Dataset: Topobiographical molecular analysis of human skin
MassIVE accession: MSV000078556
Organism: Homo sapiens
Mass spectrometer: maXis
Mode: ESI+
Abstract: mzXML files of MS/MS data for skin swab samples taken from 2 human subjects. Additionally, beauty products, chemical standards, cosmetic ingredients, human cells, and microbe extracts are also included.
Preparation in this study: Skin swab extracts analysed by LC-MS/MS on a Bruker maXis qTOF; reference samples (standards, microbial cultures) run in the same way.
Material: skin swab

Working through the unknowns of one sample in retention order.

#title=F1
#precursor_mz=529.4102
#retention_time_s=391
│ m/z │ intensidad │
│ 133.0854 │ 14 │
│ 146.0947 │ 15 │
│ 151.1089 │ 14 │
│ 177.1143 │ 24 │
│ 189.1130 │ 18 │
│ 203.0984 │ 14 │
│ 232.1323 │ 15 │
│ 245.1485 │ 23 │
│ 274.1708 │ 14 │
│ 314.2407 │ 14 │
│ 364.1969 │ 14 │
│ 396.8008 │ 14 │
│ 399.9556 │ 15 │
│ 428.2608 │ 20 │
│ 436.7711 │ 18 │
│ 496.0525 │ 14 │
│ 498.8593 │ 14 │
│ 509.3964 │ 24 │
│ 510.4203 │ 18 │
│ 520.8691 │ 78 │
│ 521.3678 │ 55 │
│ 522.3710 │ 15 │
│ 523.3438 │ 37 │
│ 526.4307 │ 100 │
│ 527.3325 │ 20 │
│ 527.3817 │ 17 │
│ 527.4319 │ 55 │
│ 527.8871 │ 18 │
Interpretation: Best ion formula, uncertain: C30H57O7+. Another ion of the same compound would help confirm this.

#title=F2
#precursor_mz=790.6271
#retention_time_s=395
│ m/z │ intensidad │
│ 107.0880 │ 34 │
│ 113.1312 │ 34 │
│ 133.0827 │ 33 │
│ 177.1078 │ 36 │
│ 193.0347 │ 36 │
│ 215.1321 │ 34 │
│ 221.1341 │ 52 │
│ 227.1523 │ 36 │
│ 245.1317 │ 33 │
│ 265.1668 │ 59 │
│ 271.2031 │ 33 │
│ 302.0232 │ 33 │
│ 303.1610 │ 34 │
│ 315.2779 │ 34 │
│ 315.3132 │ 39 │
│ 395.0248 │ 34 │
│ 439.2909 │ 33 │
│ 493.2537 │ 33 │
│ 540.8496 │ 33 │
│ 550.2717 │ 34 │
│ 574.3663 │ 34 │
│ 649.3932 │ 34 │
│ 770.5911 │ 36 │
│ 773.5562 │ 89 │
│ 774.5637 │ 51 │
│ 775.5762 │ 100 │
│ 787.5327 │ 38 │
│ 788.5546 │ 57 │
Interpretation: Best ion formula, uncertain: C44H89NO8P+. A better scan would help confirm this.

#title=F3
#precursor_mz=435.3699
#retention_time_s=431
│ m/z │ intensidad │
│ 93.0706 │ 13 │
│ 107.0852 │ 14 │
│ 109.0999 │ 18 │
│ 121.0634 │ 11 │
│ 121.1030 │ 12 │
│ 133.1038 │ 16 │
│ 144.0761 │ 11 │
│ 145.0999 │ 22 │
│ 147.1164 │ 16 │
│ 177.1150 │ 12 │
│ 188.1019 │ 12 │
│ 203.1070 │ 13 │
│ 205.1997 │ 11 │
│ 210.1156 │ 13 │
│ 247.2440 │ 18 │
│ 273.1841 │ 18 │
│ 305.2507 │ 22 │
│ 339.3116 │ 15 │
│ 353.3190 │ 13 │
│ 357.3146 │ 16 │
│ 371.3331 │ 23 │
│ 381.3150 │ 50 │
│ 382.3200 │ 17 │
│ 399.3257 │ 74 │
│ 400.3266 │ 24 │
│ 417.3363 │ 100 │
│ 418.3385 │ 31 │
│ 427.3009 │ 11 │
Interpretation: Best ion formula, uncertain: C24H51O6+. A better scan would help confirm this. Some main peaks are unassigned, so the spectrum may be mixed.

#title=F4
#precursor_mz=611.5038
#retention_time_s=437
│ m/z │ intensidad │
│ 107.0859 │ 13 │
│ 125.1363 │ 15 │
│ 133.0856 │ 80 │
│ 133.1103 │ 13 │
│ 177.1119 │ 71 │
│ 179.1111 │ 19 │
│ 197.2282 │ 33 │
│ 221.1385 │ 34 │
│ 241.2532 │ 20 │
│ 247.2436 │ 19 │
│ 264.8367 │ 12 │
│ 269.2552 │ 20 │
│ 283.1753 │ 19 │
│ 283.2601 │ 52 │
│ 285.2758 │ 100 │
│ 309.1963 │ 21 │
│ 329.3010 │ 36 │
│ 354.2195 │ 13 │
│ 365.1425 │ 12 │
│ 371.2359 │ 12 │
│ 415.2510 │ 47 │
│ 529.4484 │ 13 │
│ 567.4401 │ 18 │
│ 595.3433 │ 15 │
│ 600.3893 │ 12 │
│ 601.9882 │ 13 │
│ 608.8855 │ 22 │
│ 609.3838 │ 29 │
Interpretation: Assigned ions: 285.2758 C18H37O2+, 283.2601 C18H35O2+. Best ion formula, uncertain: C40H67O4+.

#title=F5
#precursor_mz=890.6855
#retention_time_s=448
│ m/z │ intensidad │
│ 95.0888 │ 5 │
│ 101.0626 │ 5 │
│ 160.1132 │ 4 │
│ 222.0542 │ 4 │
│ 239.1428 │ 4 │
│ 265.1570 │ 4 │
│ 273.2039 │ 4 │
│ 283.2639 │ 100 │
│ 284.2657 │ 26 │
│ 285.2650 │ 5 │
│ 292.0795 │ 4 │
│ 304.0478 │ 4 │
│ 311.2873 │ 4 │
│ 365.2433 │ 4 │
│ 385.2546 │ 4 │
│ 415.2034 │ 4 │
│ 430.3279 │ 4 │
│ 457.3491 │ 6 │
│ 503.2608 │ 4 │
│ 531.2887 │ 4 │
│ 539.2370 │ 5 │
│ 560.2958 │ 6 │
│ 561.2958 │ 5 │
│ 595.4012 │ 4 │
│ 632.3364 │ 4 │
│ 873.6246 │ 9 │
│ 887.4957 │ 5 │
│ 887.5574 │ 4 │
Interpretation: Best ion formula, uncertain: C49H97NO10P+.

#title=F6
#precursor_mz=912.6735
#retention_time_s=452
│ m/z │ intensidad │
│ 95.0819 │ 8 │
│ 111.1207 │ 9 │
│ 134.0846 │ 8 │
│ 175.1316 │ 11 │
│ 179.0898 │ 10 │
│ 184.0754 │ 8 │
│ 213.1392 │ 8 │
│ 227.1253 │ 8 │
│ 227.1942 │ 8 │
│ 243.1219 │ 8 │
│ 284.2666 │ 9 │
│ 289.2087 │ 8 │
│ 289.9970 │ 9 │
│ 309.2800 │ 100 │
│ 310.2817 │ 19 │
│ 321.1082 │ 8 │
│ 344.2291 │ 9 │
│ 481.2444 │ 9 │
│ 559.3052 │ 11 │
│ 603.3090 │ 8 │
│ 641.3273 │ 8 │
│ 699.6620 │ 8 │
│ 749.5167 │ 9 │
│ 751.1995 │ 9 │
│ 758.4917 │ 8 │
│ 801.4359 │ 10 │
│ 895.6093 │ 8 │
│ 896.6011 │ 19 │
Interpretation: Best ion formula, uncertain: C49H96NNaO10P+. Another ion of the same compound would help confirm this.

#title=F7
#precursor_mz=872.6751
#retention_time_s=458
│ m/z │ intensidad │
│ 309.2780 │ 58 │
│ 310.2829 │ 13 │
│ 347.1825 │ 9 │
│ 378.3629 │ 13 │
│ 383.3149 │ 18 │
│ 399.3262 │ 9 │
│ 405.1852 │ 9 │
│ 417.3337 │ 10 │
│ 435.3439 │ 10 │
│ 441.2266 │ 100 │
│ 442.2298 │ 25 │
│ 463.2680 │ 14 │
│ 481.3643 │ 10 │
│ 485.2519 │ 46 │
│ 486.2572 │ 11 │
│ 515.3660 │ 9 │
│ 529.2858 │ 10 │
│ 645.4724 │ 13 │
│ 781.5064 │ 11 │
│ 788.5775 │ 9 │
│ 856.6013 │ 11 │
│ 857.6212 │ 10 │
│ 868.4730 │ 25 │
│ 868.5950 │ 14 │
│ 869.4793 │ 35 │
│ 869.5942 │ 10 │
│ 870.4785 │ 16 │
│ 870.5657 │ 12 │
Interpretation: Best ion formula, uncertain: C49H95NO9P+. Another ion of the same compound would help confirm this.

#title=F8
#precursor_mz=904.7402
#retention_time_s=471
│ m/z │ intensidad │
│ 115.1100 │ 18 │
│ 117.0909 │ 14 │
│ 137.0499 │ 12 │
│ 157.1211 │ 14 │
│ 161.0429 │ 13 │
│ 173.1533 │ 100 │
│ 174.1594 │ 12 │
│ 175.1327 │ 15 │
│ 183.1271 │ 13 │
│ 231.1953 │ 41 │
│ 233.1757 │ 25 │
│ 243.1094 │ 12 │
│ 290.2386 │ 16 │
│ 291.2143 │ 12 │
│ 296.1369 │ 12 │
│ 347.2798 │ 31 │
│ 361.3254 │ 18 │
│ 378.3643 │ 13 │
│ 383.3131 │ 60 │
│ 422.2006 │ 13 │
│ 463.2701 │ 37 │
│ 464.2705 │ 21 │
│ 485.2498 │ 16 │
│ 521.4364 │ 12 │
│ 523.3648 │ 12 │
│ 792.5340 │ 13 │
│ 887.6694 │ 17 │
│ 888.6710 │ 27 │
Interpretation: Fragment formulas: 383.3131 C23H43O4+, 361.3254 C21H45O4+, 231.1953 C13H27O3+, 175.1327 C9H19O3+, 173.1533 C10H21O2+, 115.1100 C7H15O+. Best ion formula, uncertain: C58H98NO6+.

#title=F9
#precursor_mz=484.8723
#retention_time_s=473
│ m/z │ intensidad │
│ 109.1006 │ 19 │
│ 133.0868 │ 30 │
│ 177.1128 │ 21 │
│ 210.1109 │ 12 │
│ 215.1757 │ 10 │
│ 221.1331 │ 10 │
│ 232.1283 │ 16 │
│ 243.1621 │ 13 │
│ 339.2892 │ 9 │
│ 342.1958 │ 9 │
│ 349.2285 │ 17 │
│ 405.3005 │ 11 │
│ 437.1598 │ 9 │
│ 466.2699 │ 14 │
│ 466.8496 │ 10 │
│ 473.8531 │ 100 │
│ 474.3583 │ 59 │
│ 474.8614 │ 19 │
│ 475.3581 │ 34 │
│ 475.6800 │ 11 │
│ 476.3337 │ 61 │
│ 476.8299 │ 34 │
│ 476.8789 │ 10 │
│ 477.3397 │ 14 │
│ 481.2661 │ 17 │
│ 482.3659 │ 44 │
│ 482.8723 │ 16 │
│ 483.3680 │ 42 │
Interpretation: Reads as inorganic or metal-containing ion. A better scan would help confirm this.

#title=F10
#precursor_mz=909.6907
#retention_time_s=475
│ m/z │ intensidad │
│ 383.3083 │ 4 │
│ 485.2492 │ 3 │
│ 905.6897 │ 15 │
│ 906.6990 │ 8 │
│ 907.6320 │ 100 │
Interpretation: Best ion formula, uncertain: C58H94NaO6+. Another ion of the same compound would help confirm this.

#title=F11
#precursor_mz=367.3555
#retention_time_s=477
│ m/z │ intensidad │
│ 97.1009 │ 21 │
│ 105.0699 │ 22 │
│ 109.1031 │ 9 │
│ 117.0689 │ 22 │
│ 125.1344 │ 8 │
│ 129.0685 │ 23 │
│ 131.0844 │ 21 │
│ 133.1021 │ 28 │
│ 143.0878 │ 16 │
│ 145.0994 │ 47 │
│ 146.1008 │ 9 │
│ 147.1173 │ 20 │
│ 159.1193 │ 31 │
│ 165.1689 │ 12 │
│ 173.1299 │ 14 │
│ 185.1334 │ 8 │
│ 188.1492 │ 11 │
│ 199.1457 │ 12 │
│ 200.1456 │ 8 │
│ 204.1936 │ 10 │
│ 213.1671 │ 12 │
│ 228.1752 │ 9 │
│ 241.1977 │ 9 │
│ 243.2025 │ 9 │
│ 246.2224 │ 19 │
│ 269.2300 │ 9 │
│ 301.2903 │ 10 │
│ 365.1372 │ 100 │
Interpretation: Best ion formula, uncertain: C24H47O2+.

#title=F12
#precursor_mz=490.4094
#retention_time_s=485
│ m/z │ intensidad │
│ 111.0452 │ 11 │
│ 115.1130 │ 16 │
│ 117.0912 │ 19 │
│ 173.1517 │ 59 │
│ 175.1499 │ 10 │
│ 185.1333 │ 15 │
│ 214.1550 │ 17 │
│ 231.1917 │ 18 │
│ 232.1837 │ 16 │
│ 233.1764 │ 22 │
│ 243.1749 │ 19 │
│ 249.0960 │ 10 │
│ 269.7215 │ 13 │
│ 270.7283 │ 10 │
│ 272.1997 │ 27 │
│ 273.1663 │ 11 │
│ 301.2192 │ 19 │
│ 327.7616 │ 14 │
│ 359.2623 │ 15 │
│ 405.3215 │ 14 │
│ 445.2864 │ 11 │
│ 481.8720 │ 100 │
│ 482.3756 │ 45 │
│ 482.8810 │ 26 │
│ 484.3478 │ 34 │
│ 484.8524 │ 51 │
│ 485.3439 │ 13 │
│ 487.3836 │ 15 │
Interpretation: Ion formula C27H56NO6+; adduct and structure open. A better scan would help confirm this.

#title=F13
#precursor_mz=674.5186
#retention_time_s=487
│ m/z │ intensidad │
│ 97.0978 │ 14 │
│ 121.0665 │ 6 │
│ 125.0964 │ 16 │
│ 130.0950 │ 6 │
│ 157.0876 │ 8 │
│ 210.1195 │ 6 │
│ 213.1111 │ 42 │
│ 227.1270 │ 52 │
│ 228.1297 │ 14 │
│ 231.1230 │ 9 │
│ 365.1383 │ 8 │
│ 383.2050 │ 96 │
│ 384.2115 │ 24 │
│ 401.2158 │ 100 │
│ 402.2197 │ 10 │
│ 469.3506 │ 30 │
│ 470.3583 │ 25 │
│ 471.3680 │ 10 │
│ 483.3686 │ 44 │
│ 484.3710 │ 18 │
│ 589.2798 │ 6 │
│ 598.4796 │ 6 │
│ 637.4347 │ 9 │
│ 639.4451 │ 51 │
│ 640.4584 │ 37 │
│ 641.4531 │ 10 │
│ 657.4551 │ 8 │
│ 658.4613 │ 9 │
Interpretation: Fragments: 483.3686 C28H51O6+, 227.1270 C12H19O4+, 213.1111 C11H17O4+. Likely formula C37H68O9 ([M+NH4]+, ion C37H72NO9+). Some main peaks are unassigned, so the spectrum may be mixed.

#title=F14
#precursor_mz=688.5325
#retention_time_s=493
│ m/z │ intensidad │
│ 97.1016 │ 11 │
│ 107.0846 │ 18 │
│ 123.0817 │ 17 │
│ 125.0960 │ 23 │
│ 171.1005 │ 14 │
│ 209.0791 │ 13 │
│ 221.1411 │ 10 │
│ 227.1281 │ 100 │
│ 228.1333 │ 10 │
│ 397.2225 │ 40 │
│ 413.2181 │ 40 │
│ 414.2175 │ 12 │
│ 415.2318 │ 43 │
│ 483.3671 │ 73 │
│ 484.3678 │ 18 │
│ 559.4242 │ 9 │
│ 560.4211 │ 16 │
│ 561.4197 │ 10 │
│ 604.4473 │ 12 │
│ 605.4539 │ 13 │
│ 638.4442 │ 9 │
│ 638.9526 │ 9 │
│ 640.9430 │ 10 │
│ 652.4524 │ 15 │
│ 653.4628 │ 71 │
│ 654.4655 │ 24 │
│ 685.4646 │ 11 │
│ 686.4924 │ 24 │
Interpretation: Fragments: 483.3671 C28H51O6+, 227.1281 C12H19O4+, 125.0960 C8H13O+, 107.0846 C8H11+. Best ion formula, uncertain: C38H74NO9+.

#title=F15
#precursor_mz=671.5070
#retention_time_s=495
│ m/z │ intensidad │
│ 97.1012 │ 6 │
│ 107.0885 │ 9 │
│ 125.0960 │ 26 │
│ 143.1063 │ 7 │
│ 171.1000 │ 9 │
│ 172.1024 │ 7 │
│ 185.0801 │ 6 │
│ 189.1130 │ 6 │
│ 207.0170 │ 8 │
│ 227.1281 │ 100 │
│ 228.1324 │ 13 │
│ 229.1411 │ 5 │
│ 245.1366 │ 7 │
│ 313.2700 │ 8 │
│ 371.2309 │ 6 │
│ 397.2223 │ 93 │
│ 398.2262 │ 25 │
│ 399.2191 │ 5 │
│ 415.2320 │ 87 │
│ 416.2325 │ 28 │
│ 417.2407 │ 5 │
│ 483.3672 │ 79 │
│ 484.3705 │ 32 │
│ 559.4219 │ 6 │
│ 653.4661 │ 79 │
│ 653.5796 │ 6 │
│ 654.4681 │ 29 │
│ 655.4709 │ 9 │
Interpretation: Best ion formula, uncertain: C38H71O9+.

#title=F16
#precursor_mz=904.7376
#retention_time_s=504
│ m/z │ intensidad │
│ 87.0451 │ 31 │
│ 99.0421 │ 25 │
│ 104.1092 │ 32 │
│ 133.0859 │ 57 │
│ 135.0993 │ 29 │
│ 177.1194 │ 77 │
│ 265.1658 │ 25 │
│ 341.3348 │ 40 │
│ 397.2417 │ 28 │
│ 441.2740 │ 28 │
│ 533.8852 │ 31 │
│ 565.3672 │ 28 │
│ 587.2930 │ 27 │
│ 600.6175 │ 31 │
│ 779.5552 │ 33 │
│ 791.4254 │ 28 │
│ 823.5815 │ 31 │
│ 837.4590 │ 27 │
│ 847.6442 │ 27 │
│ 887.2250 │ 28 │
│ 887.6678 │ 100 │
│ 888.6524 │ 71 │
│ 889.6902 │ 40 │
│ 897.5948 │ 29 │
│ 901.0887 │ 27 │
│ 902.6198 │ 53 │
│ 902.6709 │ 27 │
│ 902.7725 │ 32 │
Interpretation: Best ion formula, uncertain: C58H98NO6+. A better scan would help confirm this.

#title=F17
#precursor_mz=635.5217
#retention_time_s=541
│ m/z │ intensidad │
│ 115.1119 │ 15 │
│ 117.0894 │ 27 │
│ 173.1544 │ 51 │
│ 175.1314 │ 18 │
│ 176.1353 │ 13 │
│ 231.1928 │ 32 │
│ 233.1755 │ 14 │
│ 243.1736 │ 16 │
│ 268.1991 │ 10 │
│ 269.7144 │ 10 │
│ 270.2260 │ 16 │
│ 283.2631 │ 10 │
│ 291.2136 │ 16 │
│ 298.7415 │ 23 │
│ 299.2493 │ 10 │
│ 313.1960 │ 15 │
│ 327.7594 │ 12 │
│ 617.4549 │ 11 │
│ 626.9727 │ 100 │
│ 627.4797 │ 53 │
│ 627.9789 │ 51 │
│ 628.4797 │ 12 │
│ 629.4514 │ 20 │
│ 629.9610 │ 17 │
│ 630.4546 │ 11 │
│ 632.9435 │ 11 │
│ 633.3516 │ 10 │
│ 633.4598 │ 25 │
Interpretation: Best ion formula, uncertain: C39H71O6+. A better scan would help confirm this.

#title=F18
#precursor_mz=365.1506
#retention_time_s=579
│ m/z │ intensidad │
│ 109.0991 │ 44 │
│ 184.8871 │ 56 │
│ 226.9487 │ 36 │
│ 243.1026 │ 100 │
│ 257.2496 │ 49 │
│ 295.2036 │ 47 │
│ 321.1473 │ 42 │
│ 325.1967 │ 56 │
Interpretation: Best ion formula, uncertain: C19H22N2NaO4+. Another ion of the same compound would help confirm this.

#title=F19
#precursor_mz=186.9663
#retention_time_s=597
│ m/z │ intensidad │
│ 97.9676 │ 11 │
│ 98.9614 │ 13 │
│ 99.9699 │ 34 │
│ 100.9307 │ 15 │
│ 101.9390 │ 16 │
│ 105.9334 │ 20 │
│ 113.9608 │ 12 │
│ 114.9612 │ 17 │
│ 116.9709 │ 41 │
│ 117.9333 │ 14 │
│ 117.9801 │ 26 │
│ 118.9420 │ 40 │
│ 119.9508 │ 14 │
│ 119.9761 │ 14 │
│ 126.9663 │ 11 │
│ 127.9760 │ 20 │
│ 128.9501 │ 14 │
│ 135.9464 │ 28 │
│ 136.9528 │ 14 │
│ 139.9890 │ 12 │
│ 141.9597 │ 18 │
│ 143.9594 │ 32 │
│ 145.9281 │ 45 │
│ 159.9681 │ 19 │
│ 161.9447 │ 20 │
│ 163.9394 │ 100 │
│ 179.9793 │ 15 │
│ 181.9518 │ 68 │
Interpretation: Reads as inorganic or metal-containing ion.

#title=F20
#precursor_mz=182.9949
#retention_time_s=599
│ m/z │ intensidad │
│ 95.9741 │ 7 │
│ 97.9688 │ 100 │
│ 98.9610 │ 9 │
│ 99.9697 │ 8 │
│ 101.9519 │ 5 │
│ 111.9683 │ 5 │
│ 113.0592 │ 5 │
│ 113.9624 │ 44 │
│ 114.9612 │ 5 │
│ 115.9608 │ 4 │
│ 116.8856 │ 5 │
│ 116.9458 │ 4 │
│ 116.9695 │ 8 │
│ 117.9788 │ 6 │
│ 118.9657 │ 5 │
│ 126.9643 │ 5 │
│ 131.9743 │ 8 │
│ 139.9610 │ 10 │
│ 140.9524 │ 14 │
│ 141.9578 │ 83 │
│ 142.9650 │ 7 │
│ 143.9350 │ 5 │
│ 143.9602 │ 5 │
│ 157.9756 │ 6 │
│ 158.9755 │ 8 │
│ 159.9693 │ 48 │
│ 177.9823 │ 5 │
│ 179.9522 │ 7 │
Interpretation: Reads as inorganic or metal-containing ion.
